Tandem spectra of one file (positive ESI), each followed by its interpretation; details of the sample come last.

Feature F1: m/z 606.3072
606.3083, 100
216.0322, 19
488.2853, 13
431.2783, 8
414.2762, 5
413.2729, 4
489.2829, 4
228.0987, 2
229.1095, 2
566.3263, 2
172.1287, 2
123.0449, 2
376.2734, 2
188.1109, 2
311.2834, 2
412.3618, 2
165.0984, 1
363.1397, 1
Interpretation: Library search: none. Formula candidates: C30H49NNaO8S+, score 0.09; C32H48NO8S+, score 0.08. RT 5.7 min.

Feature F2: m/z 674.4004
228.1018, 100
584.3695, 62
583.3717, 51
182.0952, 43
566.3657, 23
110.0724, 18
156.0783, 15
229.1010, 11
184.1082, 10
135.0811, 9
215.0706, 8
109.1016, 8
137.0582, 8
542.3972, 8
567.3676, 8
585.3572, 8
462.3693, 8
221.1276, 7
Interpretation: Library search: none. Formula: undetermined. RT 6.2 min.

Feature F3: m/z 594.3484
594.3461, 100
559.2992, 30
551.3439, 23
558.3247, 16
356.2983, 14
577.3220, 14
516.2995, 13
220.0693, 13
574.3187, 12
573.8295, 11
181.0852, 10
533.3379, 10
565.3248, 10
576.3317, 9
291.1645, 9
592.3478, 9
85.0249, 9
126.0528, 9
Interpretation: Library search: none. Formula: undetermined. Neutral losses: NH3 to 577.3220, HNCO to 551.3439. RT 4.3 min.

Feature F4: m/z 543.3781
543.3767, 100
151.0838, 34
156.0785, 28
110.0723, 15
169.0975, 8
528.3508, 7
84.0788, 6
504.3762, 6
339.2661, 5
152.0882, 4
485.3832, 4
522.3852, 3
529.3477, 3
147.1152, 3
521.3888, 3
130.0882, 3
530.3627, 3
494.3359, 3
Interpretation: Likely Lys-CDCA, CC(CCC(=O)NC(CCCCN)C(=O)O)C1CCC2C3C(O)CC4CC(O)CCC4(C)C3CCC12C or a close isomer (C30H52N2O5, [M+Na]+). Likely class: Steroids and steroid derivatives. This scan alone may not settle the call. (p = 0.80). RT 3.8 min.
Peak assignments: 130.0882 C6H12NO2+; 151.0838 C6H12N2NaO+; 156.0785 C9H11NNa+; 169.0975 C8H13N2O2+; 504.3762 C30H50NO5+ (loss of H2NNa); 543.3767 C30H52N2NaO5+ precursor

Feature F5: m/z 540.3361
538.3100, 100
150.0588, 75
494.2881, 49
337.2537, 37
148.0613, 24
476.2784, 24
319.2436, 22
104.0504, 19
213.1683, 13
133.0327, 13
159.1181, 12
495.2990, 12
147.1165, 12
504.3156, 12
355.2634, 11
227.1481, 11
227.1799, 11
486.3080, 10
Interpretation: Ion formula C29H50NO6S+; adduct and structure open. RT 4.6 min.

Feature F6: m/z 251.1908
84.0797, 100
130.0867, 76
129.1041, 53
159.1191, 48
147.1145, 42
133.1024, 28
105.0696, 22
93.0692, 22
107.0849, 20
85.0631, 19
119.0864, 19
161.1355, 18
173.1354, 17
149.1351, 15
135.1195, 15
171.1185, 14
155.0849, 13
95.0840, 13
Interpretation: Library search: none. Formula: undetermined. Fragments with one fitting formula: 129.1041 C6H13N2O+. RT 3.6 min.

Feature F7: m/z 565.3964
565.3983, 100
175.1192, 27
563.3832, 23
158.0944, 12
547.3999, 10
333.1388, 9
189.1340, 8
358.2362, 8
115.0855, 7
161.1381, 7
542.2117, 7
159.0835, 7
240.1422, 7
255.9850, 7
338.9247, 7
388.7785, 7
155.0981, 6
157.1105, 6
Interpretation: Ion formula C30H53N4O6+; adduct and structure open. This scan alone may not settle the call. RT 3.3 min.

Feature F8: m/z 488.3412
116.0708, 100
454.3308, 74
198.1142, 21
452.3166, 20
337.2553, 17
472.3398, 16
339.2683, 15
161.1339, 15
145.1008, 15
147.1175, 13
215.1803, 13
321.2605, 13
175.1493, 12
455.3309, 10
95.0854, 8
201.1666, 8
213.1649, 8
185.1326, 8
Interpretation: Tentative composition C29H46NO5+. Likely class: Steroids and steroid derivatives. (p = 0.82). RT 5.1 min.
Peak assignments: 95.0854 C7H11+; 116.0708 C5H10NO2+; 145.1008 C11H13+; 147.1175 C11H15+; 161.1339 C12H17+; 175.1493 C13H19+; 185.1326 C14H17+; 198.1142 C10H16NO3+; 201.1666 C15H21+; 213.1649 C16H21+; 215.1803 C16H23+; 321.2605 C24H33+; 337.2553 C24H33O+; 452.3166 C29H42NO3+ (loss of 2 H2O)

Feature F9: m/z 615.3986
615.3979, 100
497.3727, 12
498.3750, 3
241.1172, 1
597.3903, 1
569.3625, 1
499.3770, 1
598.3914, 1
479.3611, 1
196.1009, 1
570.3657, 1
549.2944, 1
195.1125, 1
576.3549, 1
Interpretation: Tentative composition C33H56N2NaO7+. (p = 0.58). RT 5.1 min.
Peak assignments: 241.1172 C9H18N2NaO4+; 569.3625 C31H50N2NaO6+ (loss of C2H6O); 597.3903 C33H54N2NaO6+ (loss of H2O); 615.3979 C33H56N2NaO7+ precursor

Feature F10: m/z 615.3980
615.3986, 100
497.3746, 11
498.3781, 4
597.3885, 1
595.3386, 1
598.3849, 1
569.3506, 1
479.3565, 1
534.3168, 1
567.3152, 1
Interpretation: Tentative composition C33H56N2NaO7+. (p = 0.58). RT 5.1 min.
Peak assignments: 569.3506 C32H50NaO7+ (loss of CH6N2); 597.3885 C33H54N2NaO6+ (loss of H2O); 615.3986 C33H56N2NaO7+ precursor

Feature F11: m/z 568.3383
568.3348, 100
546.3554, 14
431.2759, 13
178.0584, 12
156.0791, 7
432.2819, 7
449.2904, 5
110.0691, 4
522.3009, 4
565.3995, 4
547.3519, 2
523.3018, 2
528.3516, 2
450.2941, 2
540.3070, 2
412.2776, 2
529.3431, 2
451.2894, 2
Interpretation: Ion formula C30H47N3NaO6+; adduct and structure open. Likely class: Steroids and steroid derivatives. (p = 0.99). RT 3.5 min.
Peak assignments: 110.0691 C3H9N3Na+; 178.0584 C6H9N3NaO2+; 432.2819 C22H39N3NaO4+; 451.2894 C29H39O4+; 522.3009 C28H41N3NaO5+ (loss of C2H6O); 528.3516 C30H46N3O5+ (loss of HNaO); 540.3070 C28H43N3NaO6+ (loss of C2H4); 568.3348 C30H47N3NaO6+ precursor

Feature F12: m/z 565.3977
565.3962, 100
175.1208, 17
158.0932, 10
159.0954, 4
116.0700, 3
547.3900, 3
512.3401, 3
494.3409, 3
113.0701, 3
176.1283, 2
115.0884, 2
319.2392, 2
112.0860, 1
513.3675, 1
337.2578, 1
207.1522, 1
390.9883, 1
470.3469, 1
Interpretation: Likely Arg-CA, CC(CCC(=O)NC(CCCNC(=N)N)C(=O)O)C1CCC2C3C(O)CC4CC(O)CCC4(C)C3CC(O)C12C or a close isomer (C30H52N4O6, [M+H]+). Likely class: Steroids and steroid derivatives. (p = 0.84). RT 3.3 min.
Peak assignments: 115.0884 C5H11N2O+; 158.0932 C6H12N3O2+; 175.1208 C6H15N4O2+; 176.1283 C8H18NO3+; 207.1522 C12H19N2O+; 319.2392 C19H31N2O2+; 337.2578 C17H37O6+; 470.3469 C26H48NO6+ (loss of C4H5N3); 494.3409 C30H44N3O3+ (loss of H9NO3); 513.3675 C26H49N4O6+ (loss of C4H4); 547.3900 C30H51N4O5+ (loss of H2O); 565.3962 C30H53N4O6+ precursor

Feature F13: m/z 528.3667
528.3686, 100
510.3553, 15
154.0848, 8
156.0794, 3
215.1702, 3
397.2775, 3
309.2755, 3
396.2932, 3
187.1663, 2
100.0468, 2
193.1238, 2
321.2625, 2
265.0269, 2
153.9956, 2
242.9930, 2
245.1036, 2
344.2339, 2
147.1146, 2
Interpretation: Tentatively Leucine conjugated chenodeoxycholic acid, CC(C)CC(NC(=O)CCC(C)C1CCC2C3C(O)CC4CC(O)CCC4(C)C3CCC12C)C(=O)O or a related isomer (C30H51NO5, [M+Na]+). Likely class: Steroids and steroid derivatives. (p = 0.59). RT 6.2 min.
Peak assignments: 154.0848 C6H13NNaO2+; 156.0794 C9H11NNa+; 193.1238 C12H17O2+; 309.2755 C18H38NaO2+; 321.2625 C17H37O5+; 396.2932 C24H39NNaO2+; 510.3553 C30H49NNaO4+ (loss of H2O); 528.3686 C30H51NNaO5+ precursor

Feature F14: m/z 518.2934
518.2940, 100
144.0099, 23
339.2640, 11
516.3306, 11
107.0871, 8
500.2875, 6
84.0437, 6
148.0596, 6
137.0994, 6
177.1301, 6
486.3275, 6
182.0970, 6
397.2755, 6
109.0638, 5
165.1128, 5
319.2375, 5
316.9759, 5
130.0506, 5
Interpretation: Tentative composition C27H45NNaO5S+. This scan alone may not settle the call. (p = 0.80). RT 5.1 min.
Peak assignments: 107.0871 C8H11+; 109.0638 C5H10NaO+; 130.0506 C5H8NO3+; 165.1128 C7H17O4+; 177.1301 C12H17O+; 500.2875 C27H43NNaO4S+ (loss of H2O); 518.2940 C27H45NNaO5S+ precursor

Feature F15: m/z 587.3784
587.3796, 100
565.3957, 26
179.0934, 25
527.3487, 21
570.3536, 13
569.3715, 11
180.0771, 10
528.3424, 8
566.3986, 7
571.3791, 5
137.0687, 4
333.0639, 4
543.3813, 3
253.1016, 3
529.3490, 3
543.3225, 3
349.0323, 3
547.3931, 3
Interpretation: Ion C30H52N4NaO6+, likely [M+Na]+ of C30H52N4O6; structure open. Likely class: Steroids and steroid derivatives. (p = 0.76). RT 3.6 min.
Peak assignments: 527.3487 C29H48N2NaO5+ (loss of CH4N2O); 543.3225 C27H44N4NaO6+ (loss of C3H8); 547.3931 C30H51N4O5+ (loss of HNaO); 569.3715 C30H50N4NaO5+ (loss of H2O); 570.3536 C30H49N3NaO6+ (loss of NH3); 587.3796 C30H52N4NaO6+ precursor

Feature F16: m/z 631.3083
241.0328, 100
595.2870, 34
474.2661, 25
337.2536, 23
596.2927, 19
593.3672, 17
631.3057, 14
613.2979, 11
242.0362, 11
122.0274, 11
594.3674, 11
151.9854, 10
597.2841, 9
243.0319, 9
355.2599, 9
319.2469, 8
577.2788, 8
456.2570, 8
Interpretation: Ion C30H51N2O8S2+, likely [M+H]+ of C30H50N2O8S2; structure open. Likely class: Steroids and steroid derivatives. This scan alone may not settle the call. (p = 0.81). RT 3.8 min.
Peak assignments: 122.0274 C3H8NO2S+; 151.9854 C3H6NO2S2+; 355.2599 C19H35N2O4+; 577.2788 C30H45N2O5S2+ (loss of 3 H2O); 595.2870 C30H47N2O6S2+ (loss of 2 H2O); 613.2979 C30H49N2O7S2+ (loss of H2O); 631.3057 C30H51N2O8S2+ precursor
Ranked candidates for C30H50N2O8S2 [M+H]+: CC(CCC(=O)NC(CSSCC(N)C(=O)O)C(=O)O)C1CCC2C3C(O)CC4CC(O)CCC4(C)C3CC(O)C12C (in silico) (0.19); none of these (0.81)

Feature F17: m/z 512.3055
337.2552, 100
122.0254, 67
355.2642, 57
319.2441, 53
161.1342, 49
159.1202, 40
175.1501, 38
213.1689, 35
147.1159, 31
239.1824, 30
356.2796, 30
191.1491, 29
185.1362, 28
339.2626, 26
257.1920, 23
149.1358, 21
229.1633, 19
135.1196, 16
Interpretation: Tentative composition C27H46NO6S+. Likely class: Steroids and steroid derivatives. (p = 0.81). RT 4.7 min.
Peak assignments: 122.0254 C6H4NO2+; 159.1202 C9H19S+; 161.1342 C12H17+; 175.1501 C13H19+; 185.1362 C11H21S+; 191.1491 C10H23OS+; 213.1689 C13H25S+; 229.1633 C13H25OS+; 257.1920 C18H25O+; 319.2441 C24H31+; 355.2642 C24H35O2+; 356.2796 C20H38NO4+

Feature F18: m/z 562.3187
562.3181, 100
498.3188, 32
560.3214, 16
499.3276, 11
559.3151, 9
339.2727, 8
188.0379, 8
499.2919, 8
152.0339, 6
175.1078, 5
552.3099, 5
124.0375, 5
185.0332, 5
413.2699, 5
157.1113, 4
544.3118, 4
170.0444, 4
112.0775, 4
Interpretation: Tentative composition C29H49NNaO6S+. Likely class: Steroids and steroid derivatives. (p = 0.54). RT 4.3 min.
Peak assignments: 112.0775 C6H10NO+; 124.0375 C4H7NNaO2+; 498.3188 C28H45NNaO5+ (loss of CH4OS); 499.2919 C28H44NaO4S+ (loss of CH5NO2); 544.3118 C29H47NNaO5S+ (loss of H2O); 562.3181 C29H49NNaO6S+ precursor

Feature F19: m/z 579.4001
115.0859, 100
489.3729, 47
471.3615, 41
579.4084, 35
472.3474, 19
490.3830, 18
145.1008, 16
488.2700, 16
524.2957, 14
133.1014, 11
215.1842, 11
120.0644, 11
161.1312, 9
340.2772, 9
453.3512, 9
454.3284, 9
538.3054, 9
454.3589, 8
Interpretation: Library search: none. Formula candidates: C32H55N2O7+, score 0.11. Fragments with one fitting formula: 115.0859 C5H11N2O+. RT 4.6 min.

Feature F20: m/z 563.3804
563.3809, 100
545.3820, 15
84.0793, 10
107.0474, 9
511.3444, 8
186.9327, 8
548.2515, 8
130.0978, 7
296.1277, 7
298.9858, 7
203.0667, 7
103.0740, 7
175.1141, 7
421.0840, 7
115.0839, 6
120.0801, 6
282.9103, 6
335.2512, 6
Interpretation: Ion formula C30H51N4O6+; adduct and structure open. This scan alone may not settle the call. RT 3.5 min.

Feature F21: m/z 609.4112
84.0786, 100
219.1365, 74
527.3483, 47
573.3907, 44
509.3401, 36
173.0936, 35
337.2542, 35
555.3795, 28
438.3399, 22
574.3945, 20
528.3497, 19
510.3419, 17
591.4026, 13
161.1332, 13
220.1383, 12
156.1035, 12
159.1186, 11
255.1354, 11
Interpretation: Ion C33H57N2O8+, likely [M+H]+ of C33H56N2O8; structure open. Likely class: Steroids and steroid derivatives. (p = 0.94). RT 4.8 min.
Peak assignments: 156.1035 C8H14NO2+; 159.1186 C12H15+; 161.1332 C12H17+; 173.0936 C7H13N2O3+; 219.1365 C9H19N2O4+; 255.1354 C12H19N2O4+; 509.3401 C31H45N2O4+; 555.3795 C33H51N2O5+ (loss of 3 H2O); 573.3907 C33H53N2O6+ (loss of 2 H2O); 591.4026 C33H55N2O7+ (loss of H2O)

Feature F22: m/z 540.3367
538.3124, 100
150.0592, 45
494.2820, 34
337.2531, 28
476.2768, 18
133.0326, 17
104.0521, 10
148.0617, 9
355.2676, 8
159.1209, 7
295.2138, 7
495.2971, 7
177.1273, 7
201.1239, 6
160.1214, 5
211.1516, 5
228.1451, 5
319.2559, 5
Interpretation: Tentative composition C29H50NO6S+. Some main peaks are unassigned, so the spectrum may be mixed. RT 4.6 min.

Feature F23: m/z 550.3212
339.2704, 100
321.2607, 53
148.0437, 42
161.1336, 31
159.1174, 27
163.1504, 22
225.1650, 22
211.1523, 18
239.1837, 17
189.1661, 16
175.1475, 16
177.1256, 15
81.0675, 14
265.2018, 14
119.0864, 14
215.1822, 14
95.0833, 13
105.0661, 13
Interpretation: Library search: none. Formula: undetermined. Fragments with one fitting formula: 163.1504 C12H19+, 161.1336 C12H17+, 119.0864 C9H11+. RT 6.1 min.

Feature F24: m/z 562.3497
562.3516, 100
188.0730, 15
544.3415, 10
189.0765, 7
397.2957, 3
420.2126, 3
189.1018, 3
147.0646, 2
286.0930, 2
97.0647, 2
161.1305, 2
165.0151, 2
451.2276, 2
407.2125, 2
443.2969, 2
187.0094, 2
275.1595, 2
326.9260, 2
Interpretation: Tentative composition C33H49NNaO5+. This scan alone may not settle the call. (p = 0.78). RT 6.2 min.
Peak assignments: 97.0647 C6H9O+; 147.0646 C6H11O4+; 188.0730 C11H10NO2+; 544.3415 C33H47NNaO4+ (loss of H2O); 562.3516 C33H49NNaO5+ precursor

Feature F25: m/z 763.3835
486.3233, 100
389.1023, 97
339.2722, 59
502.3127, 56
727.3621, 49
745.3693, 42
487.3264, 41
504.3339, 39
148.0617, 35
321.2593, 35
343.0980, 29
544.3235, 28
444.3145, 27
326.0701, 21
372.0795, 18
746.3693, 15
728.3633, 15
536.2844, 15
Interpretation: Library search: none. Formula: undetermined. Neutral losses: 2 H2O to 727.3621. RT 4.5 min.

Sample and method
Mass spectrometer: maXis
Run type: standard
Material: synthetic conjugated bile acid mixture (bile acids CA, CDCA, DCA, HDCA, UDCA, muricholic acids with amino acids)
Method: maXis Q-ToF LC-MS/MS
Title: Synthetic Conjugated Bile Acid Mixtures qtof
